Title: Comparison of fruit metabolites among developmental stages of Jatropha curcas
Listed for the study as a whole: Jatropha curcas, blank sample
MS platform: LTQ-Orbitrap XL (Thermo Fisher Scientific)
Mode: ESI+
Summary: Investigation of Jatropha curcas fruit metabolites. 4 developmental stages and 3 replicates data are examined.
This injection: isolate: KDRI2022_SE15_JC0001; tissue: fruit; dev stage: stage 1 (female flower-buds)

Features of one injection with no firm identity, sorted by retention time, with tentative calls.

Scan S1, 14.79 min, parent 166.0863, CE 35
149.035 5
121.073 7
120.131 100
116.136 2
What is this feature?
Ion formula C9H12NO2+; adduct and structure open. A better scan would help confirm this. Some main peaks are unassigned, so the spectrum may be mixed.

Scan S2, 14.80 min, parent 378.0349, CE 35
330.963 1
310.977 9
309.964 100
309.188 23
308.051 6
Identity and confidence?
Likely inorganic or metal-containing ion. A better scan would help confirm this. Estimated probability 0.78.

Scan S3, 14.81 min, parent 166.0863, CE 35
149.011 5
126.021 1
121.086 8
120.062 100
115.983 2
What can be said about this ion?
Best ion formula, uncertain: C9H12NO2+. Some main peaks are unassigned, so the spectrum may be mixed.

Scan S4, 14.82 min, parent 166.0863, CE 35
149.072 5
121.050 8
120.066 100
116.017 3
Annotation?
Ion formula C9H12NO2+; adduct and structure open. A better scan would help confirm this. Some main peaks are unassigned, so the spectrum may be mixed.

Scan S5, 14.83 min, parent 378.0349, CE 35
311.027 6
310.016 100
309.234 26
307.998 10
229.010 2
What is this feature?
Likely inorganic or metal-containing ion. A better scan would help confirm this. Estimated probability 0.78.

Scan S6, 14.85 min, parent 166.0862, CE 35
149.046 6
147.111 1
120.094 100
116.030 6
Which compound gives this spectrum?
Ion formula C9H12NO2+; adduct and structure open. A better scan would help confirm this.

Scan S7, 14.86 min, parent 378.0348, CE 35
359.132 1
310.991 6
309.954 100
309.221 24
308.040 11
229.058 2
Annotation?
Likely inorganic or metal-containing ion. A better scan would help confirm this. Estimated probability 0.78.

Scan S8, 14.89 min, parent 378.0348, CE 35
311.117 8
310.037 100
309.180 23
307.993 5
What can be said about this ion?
Likely inorganic or metal-containing ion. A better scan would help confirm this. Estimated probability 0.78.
